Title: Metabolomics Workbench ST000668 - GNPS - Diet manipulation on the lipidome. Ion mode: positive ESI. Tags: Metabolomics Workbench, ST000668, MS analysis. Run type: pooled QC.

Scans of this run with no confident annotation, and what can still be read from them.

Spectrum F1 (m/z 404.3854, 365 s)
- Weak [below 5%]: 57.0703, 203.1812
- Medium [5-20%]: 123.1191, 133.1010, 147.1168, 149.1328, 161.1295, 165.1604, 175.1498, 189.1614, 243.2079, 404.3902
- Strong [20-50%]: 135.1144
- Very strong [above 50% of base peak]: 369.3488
Losses from the precursor: H2O + NH3 to 369.3488. Small ions: 149.1328 C11H17+, 147.1168 C11H15+, 133.1010 C10H13+. Formula: undetermined. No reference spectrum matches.

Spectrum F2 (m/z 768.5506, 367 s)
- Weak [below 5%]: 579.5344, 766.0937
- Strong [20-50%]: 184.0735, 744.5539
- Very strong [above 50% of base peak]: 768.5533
Tentative composition C43H79NO8P+.

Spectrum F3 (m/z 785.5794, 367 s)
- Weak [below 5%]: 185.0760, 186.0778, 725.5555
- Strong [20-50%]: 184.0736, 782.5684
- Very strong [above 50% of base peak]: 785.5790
Tentative composition C43H82N2O8P+. This ion alone may not settle the call.

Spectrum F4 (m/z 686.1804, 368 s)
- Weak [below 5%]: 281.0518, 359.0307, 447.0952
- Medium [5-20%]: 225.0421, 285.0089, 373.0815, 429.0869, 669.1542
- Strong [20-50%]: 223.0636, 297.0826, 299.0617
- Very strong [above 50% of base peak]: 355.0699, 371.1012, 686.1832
Likely siloxane background ion.

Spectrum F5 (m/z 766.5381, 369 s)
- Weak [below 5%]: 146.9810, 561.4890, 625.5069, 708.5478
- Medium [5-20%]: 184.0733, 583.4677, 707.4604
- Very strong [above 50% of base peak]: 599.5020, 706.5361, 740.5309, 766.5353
Tentative composition C43H77NO8P+.
Assigned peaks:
184.0733 C5H15NO4P+
599.5020 C39H67O4+ (C4H10NO4P lost)
707.4604 C40H68O8P+ (C3H9N lost)
740.5309 C42H77O8P+•
766.5353 C43H77NO8P+ (precursor)

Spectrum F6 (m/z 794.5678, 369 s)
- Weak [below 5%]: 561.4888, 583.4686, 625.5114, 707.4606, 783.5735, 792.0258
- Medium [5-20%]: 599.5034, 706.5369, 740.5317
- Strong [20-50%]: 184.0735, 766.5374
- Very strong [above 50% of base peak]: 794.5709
Tentative composition C45H81NO8P+.
Assigned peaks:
184.0735 C5H15NO4P+
599.5034 C39H67O4+ (C6H14NO4P lost)
707.4606 C40H68O8P+ (C5H13N lost)
740.5317 C45H75NO5P+ (3 H2O lost)
766.5374 C43H77NO8P+ (C2H4 lost)
794.5709 C45H81NO8P+ (precursor)

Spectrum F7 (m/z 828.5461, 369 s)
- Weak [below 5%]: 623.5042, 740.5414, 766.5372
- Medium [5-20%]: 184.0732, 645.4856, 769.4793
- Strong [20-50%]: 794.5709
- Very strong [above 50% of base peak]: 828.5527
Tentative composition C46H80NNaO8P+. This scan alone may not settle the call.

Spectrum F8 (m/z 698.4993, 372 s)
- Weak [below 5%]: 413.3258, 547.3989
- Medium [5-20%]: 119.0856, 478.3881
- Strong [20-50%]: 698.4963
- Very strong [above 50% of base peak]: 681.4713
Tentative composition C42H68NO7+.
Candidates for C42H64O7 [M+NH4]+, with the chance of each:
CCCCCCCCCCCCCCCCCC(=O)OCC(O)C1OC(c2ccc(C)c(C)c2)OC2COC(c3ccc(C)c(C)c3)OC21, p=0.14
other, p=0.86
Assigned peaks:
119.0856 C9H11+
478.3881 C29H52NO4+
547.3989 C33H55O6+ (C9H13NO lost)
681.4713 C42H65O7+ (NH3 lost)
698.4963 C42H68NO7+ (precursor)

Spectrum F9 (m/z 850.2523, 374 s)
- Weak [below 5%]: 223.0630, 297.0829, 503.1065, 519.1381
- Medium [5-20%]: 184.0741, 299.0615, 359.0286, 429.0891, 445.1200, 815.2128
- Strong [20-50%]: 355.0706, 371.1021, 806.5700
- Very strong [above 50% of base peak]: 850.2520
Likely siloxane background ion.

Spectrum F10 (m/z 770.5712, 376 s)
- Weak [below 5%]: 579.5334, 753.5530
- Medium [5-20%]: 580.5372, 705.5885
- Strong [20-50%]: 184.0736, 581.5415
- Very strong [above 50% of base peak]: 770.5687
Tentative composition C43H81NO8P+. This scan alone may not settle the call.
Assigned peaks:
184.0736 C5H15NO4P+
579.5334 C37H71O4+ (C6H10NO4P lost)
770.5687 C43H81NO8P+ (precursor)

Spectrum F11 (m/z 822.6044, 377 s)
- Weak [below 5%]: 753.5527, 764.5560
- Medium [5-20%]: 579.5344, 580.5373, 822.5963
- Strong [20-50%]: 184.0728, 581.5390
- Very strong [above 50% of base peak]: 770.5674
Tentative composition C47H85NO8P+. This scan alone may not settle the call.
Assigned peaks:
184.0728 C5H15NO4P+
579.5344 C37H71O4+
770.5674 C43H81NO8P+ (C4H4 lost)
822.5963 C47H85NO8P+ (precursor)

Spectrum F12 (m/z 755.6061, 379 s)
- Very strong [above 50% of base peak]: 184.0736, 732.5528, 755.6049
Tentative composition C43H84N2O6P+. This scan alone may not settle the call.

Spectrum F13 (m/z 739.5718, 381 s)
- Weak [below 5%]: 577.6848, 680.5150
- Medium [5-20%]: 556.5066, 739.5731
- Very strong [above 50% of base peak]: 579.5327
Tentative composition C40H81N2NaO6P+. This scan alone may not settle the call.

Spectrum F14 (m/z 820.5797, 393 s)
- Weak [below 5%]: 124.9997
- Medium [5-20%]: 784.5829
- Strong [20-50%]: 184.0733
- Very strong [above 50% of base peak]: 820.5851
Likely formula C47H82NO8P ([M+H]+, ion C47H83NO8P+). Likely class: Glycerophospholipids.
Assigned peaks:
184.0733 C5H15NO4P+
820.5851 C47H83NO8P+ (precursor)

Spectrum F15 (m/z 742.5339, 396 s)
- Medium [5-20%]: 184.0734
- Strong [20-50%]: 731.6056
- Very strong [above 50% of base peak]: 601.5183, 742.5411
Tentative composition C41H77NO8P+.
Assigned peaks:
184.0734 C5H15NO4P+
601.5183 C39H69O4+ (C2H8NO4P lost)
742.5411 C41H77NO8P+ (precursor)

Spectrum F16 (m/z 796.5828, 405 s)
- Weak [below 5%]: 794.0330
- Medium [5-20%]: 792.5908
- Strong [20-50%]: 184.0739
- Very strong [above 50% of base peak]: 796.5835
Likely formula C45H82NO8P ([M+H]+, ion C45H83NO8P+). Likely class: Glycerophospholipids.
Assigned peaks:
184.0739 C5H15NO4P+
796.5835 C45H83NO8P+ (precursor)

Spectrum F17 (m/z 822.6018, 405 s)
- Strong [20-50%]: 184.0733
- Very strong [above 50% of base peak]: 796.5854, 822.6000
Tentative composition C47H85NO8P+.
Assigned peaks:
184.0733 C5H15NO4P+
796.5854 C45H83NO8P+ (C2H2 lost)
822.6000 C47H85NO8P+ (precursor)

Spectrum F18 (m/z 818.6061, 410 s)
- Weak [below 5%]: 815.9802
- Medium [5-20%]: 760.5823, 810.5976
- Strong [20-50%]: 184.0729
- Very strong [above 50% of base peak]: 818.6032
Tentative composition C48H85NO7P+. This scan alone may not settle the call.

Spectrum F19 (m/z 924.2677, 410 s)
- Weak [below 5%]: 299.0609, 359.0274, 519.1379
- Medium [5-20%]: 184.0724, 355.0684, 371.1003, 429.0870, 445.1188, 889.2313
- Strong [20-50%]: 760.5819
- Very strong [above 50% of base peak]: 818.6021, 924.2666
Likely siloxane background ion. This scan alone may not settle the call.

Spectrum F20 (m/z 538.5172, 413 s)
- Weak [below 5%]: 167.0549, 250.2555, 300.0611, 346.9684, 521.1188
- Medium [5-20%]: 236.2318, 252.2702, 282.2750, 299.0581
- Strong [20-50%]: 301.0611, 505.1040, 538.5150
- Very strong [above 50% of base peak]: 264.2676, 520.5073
A weak lead: Cer 34:1;O2, C34H67NO3, [M+H]+. This scan alone may not settle the call.
Assigned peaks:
252.2702 C17H34N+
264.2676 C18H34N+
520.5073 C34H66NO2+ (H2O lost)
538.5150 C34H68NO3+ (precursor)

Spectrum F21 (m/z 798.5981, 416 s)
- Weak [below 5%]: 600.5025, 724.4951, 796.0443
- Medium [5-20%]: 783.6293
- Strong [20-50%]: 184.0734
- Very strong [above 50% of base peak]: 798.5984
Tentative composition C45H85NO8P+.
Assigned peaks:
184.0734 C5H15NO4P+
798.5984 C45H85NO8P+ (precursor)

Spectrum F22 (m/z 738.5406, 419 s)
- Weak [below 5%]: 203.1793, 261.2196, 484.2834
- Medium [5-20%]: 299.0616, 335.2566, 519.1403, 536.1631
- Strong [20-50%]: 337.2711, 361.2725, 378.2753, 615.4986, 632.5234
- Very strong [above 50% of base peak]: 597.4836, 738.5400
Tentative composition C42H77NO7P+.
Assigned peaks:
203.1793 C15H23+
261.2196 C18H29O+
335.2566 C21H35O3+
337.2711 C21H37O3+
361.2725 C23H37O3+
378.2753 C19H41NO4P+
484.2834 C25H43NO6P+
738.5400 C42H77NO7P+ (precursor)

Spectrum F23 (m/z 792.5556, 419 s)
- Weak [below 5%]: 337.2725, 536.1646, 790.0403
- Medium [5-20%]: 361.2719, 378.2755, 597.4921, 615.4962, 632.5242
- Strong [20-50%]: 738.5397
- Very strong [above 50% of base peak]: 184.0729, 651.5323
Tentative composition C45H79NO8P+. This scan alone may not settle the call.

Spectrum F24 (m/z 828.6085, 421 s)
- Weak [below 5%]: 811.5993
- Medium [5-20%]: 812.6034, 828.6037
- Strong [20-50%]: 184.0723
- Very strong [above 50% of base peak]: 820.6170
Tentative composition C46H87NO9P+. This scan alone may not settle the call. Much of the strong signal is not assigned to this ion.

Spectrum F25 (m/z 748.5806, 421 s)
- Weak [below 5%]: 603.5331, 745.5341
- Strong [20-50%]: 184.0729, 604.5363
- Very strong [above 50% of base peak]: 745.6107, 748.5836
Ion formula C41H83NO8P+; adduct and structure open.

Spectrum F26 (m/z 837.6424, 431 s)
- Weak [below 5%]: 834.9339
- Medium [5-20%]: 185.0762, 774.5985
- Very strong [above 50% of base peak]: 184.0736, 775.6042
Tentative composition C48H90N2O7P+. This scan alone may not settle the call.
Assigned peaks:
184.0736 C5H15NO4P+
774.5985 C46H83N2O5P+•
775.6042 C47H84O6P+ (CH6N2O lost)

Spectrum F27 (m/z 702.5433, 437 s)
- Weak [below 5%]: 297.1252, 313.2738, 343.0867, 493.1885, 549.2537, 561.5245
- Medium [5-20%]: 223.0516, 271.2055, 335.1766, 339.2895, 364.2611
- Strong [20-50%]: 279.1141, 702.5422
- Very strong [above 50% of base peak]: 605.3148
Ion formula C39H77NO7P+; adduct and structure open. Much of the strong signal is not assigned to this ion.

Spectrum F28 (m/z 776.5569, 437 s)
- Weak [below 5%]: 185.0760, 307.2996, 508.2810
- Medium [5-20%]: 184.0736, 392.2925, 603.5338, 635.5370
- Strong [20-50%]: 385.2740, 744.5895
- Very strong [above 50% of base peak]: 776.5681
Ion formula C45H79NO7P+; adduct and structure open.
Assigned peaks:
184.0736 C5H15NO4P+
385.2740 C25H37O3+
603.5338 C39H71O4+ (C6H8NO3P lost)

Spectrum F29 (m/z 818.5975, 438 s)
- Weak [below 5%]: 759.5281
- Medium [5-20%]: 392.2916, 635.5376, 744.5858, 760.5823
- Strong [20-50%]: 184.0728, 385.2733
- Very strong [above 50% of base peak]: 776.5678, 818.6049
Tentative composition C48H85NO7P+. This scan alone may not settle the call.
Assigned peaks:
184.0728 C5H15NO4P+
776.5678 C46H81O7P+•
818.6049 C48H85NO7P+ (precursor)
